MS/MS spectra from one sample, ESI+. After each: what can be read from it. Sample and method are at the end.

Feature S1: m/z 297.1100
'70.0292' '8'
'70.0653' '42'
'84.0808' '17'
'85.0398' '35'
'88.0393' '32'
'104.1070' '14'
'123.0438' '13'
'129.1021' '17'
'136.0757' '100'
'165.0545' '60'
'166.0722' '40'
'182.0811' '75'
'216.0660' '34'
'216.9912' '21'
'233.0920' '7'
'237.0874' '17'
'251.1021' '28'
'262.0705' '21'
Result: Likely formula C13H16N2O6 ([M+H]+, ion C13H17N2O6+). Estimated probability 0.72. It comes off at 0.5 min.
Peak formulas, by exact mass: 262.0705 C13H12NO5+; 251.1021 C12H15N2O4+; 237.0874 C11H13N2O4+; 233.0920 C12H13N2O3+; 216.0660 C12H10NO3+; 182.0811 C9H12NO3+; 165.0545 C9H9O3+; 136.0757 C8H10NO+; 129.1021 C6H13N2O+; 123.0438 C7H7O2+; 88.0393 C3H6NO2+; 85.0398 C3H5N2O+; 84.0808 C5H10N+; 70.0653 C4H8N+; 70.0292 C3H4NO+

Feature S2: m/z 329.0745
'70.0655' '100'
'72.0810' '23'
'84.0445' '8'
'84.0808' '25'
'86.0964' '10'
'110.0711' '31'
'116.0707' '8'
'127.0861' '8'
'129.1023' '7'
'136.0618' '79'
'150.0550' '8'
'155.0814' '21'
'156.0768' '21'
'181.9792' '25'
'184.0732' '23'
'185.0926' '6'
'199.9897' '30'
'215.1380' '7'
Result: Small ions: 156.0768 C6H10N3O2+, 155.0814 C7H11N2O2+, 136.0618 C5H6N5+, 129.1023 C6H13N2O+, 116.0707 C5H10NO2+, 110.0711 C5H8N3+, 86.0964 C5H12N+, 84.0808 C5H10N+, 84.0445 C4H6NO+, 72.0810 C4H10N+, 70.0655 C4H8N+. Often a marker: 136.0618 (protonated adenine), 110.0711 (histidine immonium), 84.0808 (lysine or pipecolate immonium); isomers are possible. No formula scored well. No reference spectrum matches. It comes off at 0.5 min.

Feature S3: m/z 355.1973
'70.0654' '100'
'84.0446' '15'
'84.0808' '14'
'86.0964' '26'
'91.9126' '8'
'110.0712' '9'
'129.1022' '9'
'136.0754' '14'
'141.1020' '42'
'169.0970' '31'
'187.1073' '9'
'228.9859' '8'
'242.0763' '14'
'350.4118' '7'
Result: [M+H]+ of C16H26N4O5; a weak lead is CC(N)C(=O)N1CCCC1C(=O)NC(C)C(=O)N1CCCC1C(=O)O or something close to it. Estimated probability 0.58. It comes off at 0.5 min.
Peak formulas, by exact mass: 242.0763 C9H12N3O5+; 187.1073 C8H15N2O3+; 169.0970 C8H13N2O2+; 141.1020 C7H13N2O+; 136.0754 C8H10NO+; 129.1022 C6H13N2O+; 110.0712 C5H8N3+; 86.0964 C5H12N+; 84.0808 C5H10N+; 84.0446 C4H6NO+; 70.0654 C4H8N+
Ranked candidates for C16H26N4O5 [M+H]+: CC(N)C(=O)N1CCCC1C(=O)NC(C)C(=O)N1CCCC1C(=O)O (58%); something else (42%)

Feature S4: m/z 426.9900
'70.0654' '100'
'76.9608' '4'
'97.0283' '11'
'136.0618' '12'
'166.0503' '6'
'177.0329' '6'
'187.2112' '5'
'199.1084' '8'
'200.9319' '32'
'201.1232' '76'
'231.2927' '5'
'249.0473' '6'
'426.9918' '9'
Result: Small ions: 136.0618 C5H6N5+, 97.0283 C5H5O2+, 70.0654 C4H8N+. Often a marker: 70.0654 (proline immonium); isomers are possible. No formula scored well. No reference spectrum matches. It comes off at 0.8 min.

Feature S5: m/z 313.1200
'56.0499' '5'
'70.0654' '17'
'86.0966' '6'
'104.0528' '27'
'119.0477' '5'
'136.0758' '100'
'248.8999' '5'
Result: Small ions: 136.0758 C8H10NO+, 86.0966 C5H12N+, 70.0654 C4H8N+. Often a marker: 136.0758 (tyrosine immonium), 70.0654 (proline immonium); isomers are possible. No formula scored well. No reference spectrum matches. It comes off at 0.8 min.

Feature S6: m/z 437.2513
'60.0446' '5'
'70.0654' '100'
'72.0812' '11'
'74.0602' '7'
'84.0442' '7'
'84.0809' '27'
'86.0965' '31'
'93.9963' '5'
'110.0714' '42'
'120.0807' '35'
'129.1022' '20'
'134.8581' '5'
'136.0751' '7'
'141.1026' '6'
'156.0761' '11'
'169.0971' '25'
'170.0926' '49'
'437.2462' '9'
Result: Small ions: 170.0926 C7H12N3O2+, 169.0971 C8H13N2O2+, 141.1026 C7H13N2O+, 129.1022 C6H13N2O+, 120.0807 C8H10N+, 110.0714 C5H8N3+, 86.0965 C5H12N+, 84.0809 C5H10N+, 84.0442 C4H6NO+, 74.0602 C3H8NO+, 72.0812 C4H10N+, 70.0654 C4H8N+, 60.0446 C2H6NO+. Often a marker: 120.0807 (phenylalanine immonium), 110.0714 (histidine immonium), 86.0965 (leucine or isoleucine immonium); isomers are possible. No formula scored well. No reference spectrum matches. It comes off at 2.4 min.

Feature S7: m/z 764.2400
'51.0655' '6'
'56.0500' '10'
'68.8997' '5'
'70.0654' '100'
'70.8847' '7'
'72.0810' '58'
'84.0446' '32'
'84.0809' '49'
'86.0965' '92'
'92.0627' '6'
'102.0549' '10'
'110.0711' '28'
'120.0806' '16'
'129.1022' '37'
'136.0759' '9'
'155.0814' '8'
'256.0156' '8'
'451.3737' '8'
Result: Small ions: 155.0814 C7H11N2O2+, 136.0759 C8H10NO+, 129.1022 C6H13N2O+, 120.0806 C8H10N+, 110.0711 C5H8N3+, 102.0549 C4H8NO2+, 86.0965 C5H12N+, 84.0809 C5H10N+, 84.0446 C4H6NO+, 72.0810 C4H10N+, 70.0654 C4H8N+, 56.0500 C3H6N+. Often a marker: 120.0806 (phenylalanine immonium), 110.0711 (histidine immonium), 86.0965 (leucine or isoleucine immonium); isomers are possible. No formula scored well. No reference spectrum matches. It comes off at 3.7 min.

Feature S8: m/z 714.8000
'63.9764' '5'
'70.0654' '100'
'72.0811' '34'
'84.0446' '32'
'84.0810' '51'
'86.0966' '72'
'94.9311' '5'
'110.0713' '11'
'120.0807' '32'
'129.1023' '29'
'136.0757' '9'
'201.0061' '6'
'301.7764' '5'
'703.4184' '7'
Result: Small ions: 136.0757 C8H10NO+, 129.1023 C6H13N2O+, 120.0807 C8H10N+, 110.0713 C5H8N3+, 86.0966 C5H12N+, 84.0810 C5H10N+, 84.0446 C4H6NO+, 72.0811 C4H10N+, 70.0654 C4H8N+. Often a marker: 120.0807 (phenylalanine immonium), 86.0966 (leucine or isoleucine immonium), 84.0810 (lysine or pipecolate immonium); isomers are possible. No formula scored well. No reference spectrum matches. It comes off at 3.8 min.

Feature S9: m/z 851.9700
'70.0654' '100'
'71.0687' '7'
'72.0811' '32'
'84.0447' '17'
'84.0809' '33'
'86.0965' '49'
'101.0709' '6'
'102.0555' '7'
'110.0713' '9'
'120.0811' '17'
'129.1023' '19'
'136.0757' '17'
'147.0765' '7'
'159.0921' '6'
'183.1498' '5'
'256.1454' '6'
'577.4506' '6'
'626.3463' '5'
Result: Small ions: 159.0921 C10H11N2+, 147.0765 C5H11N2O3+, 136.0757 C8H10NO+, 129.1023 C6H13N2O+, 120.0811 C8H10N+, 110.0713 C5H8N3+, 102.0555 C4H8NO2+, 101.0709 C4H9N2O+, 86.0965 C5H12N+, 84.0809 C5H10N+, 84.0447 C4H6NO+, 72.0811 C4H10N+, 70.0654 C4H8N+. Often a marker: 136.0757 (tyrosine immonium), 120.0811 (phenylalanine immonium), 86.0965 (leucine or isoleucine immonium); isomers are possible. No formula scored well. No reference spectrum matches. It comes off at 3.9 min.

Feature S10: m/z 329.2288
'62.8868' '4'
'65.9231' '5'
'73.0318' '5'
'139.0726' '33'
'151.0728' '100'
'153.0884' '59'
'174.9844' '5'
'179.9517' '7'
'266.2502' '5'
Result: No formula scored well. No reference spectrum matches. It comes off at 4.3 min.

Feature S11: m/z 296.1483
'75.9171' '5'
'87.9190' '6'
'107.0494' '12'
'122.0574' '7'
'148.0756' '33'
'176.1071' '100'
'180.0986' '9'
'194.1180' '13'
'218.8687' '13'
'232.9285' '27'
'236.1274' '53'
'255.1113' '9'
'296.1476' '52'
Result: Precursor loses C2H4O2 to 236.1274. Ranked ion formulas (unconfirmed): C15H22NO5+ 0.58. Assuming C15H22NO5+: fragments: 236.1274 C13H18NO3+, 194.1180 C11H16NO2+, 176.1071 C11H14NO+, 148.0756 C9H10NO+, 107.0494 C7H7O+. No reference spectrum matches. It comes off at 4.3 min.

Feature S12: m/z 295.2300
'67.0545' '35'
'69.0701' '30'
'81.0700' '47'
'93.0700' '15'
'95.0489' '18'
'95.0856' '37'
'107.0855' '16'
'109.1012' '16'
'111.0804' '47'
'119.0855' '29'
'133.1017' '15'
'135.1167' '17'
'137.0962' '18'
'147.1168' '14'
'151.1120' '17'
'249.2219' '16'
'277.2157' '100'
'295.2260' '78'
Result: Small ions: 95.0856 C7H11+, 95.0489 C6H7O+, 93.0700 C7H9+, 81.0700 C6H9+, 69.0701 C5H9+, 67.0545 C5H7+. No formula scored well. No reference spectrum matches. It comes off at 4.4 min.

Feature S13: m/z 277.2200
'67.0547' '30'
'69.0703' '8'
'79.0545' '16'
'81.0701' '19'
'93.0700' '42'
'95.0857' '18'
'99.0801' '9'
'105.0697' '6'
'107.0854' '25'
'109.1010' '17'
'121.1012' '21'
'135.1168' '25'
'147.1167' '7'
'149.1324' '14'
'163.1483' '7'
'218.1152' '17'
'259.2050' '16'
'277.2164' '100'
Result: Small ions: 69.0703 C5H9+, 67.0547 C5H7+. No formula scored well. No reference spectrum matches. It comes off at 4.4 min.

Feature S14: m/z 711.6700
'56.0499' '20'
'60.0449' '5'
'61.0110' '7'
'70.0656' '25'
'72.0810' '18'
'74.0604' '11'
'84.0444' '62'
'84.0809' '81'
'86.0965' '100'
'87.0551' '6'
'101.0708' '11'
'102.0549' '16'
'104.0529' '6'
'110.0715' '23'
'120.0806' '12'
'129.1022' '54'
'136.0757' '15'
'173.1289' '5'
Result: Small ions: 136.0757 C8H10NO+, 129.1022 C6H13N2O+, 120.0806 C8H10N+, 110.0715 C5H8N3+, 102.0549 C4H8NO2+, 101.0708 C4H9N2O+, 87.0551 C3H7N2O+, 86.0965 C5H12N+, 84.0809 C5H10N+, 84.0444 C4H6NO+, 74.0604 C3H8NO+, 72.0810 C4H10N+, 70.0656 C4H8N+, 56.0499 C3H6N+. Often a marker: 136.0757 (tyrosine immonium), 110.0715 (histidine immonium), 86.0965 (leucine or isoleucine immonium); isomers are possible. No formula scored well. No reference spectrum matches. It comes off at 4.5 min.

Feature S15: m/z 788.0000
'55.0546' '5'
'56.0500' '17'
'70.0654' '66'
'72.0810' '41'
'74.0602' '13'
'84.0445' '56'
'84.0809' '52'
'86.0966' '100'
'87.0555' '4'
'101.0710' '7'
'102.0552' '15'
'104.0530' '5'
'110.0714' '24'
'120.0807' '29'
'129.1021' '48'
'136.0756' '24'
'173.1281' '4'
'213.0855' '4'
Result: Small ions: 136.0756 C8H10NO+, 129.1021 C6H13N2O+, 120.0807 C8H10N+, 110.0714 C5H8N3+, 102.0552 C4H8NO2+, 101.0710 C4H9N2O+, 86.0966 C5H12N+, 84.0809 C5H10N+, 84.0445 C4H6NO+, 74.0602 C3H8NO+, 72.0810 C4H10N+, 70.0654 C4H8N+, 56.0500 C3H6N+, 55.0546 C4H7+. Often a marker: 136.0756 (tyrosine immonium), 120.0807 (phenylalanine immonium), 110.0714 (histidine immonium); isomers are possible. No formula scored well. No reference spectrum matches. It comes off at 4.5 min.

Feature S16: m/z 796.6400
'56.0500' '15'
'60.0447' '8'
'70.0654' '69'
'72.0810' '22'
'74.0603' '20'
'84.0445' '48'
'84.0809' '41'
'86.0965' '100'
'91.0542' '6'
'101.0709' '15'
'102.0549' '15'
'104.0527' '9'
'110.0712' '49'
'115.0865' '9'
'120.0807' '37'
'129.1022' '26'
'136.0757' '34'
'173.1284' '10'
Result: Small ions: 173.1284 C8H17N2O2+, 136.0757 C8H10NO+, 129.1022 C6H13N2O+, 120.0807 C8H10N+, 115.0865 C5H11N2O+, 110.0712 C5H8N3+, 102.0549 C4H8NO2+, 101.0709 C4H9N2O+, 91.0542 C7H7+, 86.0965 C5H12N+, 84.0809 C5H10N+, 84.0445 C4H6NO+, 74.0603 C3H8NO+, 72.0810 C4H10N+, 70.0654 C4H8N+, 60.0447 C2H6NO+, 56.0500 C3H6N+. Often a marker: 136.0757 (tyrosine immonium), 120.0807 (phenylalanine immonium), 110.0712 (histidine immonium); isomers are possible. No formula scored well. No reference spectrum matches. It comes off at 4.6 min.

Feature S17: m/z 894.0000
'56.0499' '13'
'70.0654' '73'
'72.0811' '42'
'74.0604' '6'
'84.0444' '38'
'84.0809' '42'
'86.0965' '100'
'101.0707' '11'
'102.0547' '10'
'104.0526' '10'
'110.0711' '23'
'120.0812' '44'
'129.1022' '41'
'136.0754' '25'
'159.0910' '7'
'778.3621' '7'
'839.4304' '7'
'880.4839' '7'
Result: Small ions: 136.0754 C8H10NO+, 129.1022 C6H13N2O+, 120.0812 C8H10N+, 110.0711 C5H8N3+, 102.0547 C4H8NO2+, 101.0707 C4H9N2O+, 86.0965 C5H12N+, 84.0809 C5H10N+, 84.0444 C4H6NO+, 74.0604 C3H8NO+, 72.0811 C4H10N+, 70.0654 C4H8N+, 56.0499 C3H6N+. Often a marker: 136.0754 (tyrosine immonium), 120.0812 (phenylalanine immonium), 110.0711 (histidine immonium); isomers are possible. No formula scored well. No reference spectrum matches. It comes off at 4.7 min.

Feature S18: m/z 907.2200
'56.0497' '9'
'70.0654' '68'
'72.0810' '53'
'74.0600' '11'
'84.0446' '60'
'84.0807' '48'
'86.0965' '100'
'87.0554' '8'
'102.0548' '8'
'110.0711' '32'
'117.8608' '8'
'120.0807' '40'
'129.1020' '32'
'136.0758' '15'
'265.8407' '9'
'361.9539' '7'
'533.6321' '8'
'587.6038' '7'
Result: Small ions: 136.0758 C8H10NO+, 129.1020 C6H13N2O+, 120.0807 C8H10N+, 110.0711 C5H8N3+, 102.0548 C4H8NO2+, 87.0554 C3H7N2O+, 86.0965 C5H12N+, 84.0807 C5H10N+, 84.0446 C4H6NO+, 74.0600 C3H8NO+, 72.0810 C4H10N+, 70.0654 C4H8N+, 56.0497 C3H6N+. Often a marker: 136.0758 (tyrosine immonium), 120.0807 (phenylalanine immonium), 110.0711 (histidine immonium); isomers are possible. No formula scored well. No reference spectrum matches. It comes off at 4.8 min.

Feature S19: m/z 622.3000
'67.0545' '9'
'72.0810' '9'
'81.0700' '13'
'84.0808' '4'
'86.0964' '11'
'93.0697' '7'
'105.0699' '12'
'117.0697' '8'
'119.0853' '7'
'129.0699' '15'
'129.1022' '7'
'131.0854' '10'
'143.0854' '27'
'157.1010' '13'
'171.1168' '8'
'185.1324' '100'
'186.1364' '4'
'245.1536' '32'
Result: Small ions: 171.1168 C13H15+, 157.1010 C12H13+, 143.0854 C11H11+, 131.0854 C10H11+, 129.1022 C6H13N2O+, 129.0699 C10H9+, 119.0853 C9H11+, 117.0697 C9H9+, 105.0699 C8H9+, 93.0697 C7H9+, 86.0964 C5H12N+, 81.0700 C6H9+, 72.0810 C4H10N+, 67.0545 C5H7+. Ranked ion formulas (unconfirmed): C35H44NO9+ 0.46. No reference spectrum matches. It comes off at 5.3 min.

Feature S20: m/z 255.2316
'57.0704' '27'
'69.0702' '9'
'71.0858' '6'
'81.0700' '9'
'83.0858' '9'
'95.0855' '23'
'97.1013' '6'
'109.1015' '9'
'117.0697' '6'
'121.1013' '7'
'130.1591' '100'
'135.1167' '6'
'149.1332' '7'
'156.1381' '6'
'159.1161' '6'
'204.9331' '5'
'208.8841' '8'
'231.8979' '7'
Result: Ion formula C16H31O2+; adduct and structure open. Some main peaks are unassigned, so the spectrum may be mixed. It comes off at 6.2 min.

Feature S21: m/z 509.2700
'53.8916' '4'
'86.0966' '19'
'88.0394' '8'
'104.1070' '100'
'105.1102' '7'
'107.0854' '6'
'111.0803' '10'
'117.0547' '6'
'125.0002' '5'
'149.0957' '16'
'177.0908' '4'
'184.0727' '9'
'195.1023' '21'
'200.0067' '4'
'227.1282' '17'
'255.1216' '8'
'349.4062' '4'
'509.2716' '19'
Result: Small ions: 117.0547 C5H9O3+, 111.0803 C7H11O+, 107.0854 C8H11+, 104.1070 C5H14NO+, 88.0394 C3H6NO2+, 86.0966 C5H12N+. Often a marker: 104.1070 (choline); isomers are possible. No formula scored well. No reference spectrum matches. It comes off at 6.6 min.

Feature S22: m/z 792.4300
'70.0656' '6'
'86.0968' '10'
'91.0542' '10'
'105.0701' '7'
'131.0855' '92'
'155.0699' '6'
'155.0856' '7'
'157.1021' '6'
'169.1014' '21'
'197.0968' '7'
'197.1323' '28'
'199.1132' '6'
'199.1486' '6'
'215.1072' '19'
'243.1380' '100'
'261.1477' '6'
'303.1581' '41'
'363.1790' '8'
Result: Small ions: 169.1014 C13H13+, 155.0856 C12H11+, 131.0855 C10H11+, 105.0701 C8H9+, 91.0542 C7H7+, 86.0968 C5H12N+, 70.0656 C4H8N+. No formula scored well. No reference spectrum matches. It comes off at 7.2 min.

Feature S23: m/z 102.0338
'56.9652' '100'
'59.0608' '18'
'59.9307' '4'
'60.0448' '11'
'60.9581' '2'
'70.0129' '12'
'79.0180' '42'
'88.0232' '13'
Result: No formula scored well. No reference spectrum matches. It comes off at 7.4 min.

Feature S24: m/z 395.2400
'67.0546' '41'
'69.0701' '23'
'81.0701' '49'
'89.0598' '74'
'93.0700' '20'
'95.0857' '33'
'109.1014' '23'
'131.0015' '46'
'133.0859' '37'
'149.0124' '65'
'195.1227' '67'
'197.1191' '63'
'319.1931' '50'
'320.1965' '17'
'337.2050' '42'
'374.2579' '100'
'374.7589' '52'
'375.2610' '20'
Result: Best ion formula, uncertain: C20H36NaO6+. It comes off at 7.4 min.

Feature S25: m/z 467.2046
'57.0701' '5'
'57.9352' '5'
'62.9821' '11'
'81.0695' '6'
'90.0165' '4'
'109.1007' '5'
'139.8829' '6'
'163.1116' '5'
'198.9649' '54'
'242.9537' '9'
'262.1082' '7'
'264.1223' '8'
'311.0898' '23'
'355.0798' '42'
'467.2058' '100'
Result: Small ions: 163.1116 C11H15O+, 109.1007 C8H13+, 81.0695 C6H9+, 57.0701 C4H9+. No formula scored well. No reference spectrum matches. It comes off at 7.5 min.

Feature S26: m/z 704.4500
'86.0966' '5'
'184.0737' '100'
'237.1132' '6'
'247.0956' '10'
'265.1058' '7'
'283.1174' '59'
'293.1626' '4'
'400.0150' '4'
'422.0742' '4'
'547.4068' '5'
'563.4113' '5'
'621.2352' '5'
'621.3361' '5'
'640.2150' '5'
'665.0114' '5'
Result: Likely formula C36H66NO10P ([M+H]+, ion C36H67NO10P+). Estimated probability 0.73. It comes off at 8.2 min.
Peak formulas, by exact mass: 283.1174 C14H19O6+; 247.0956 C14H15O4+; 184.0737 C5H15NO4P+; 86.0966 C5H12N+

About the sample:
Organism or sample type: Mus musculus
MS platform: Q Exactive
Preparation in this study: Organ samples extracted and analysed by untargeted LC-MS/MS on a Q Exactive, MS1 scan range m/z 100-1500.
Material: spleen
Sex: female
Study: ABX 3D Mouse Plates 22-28
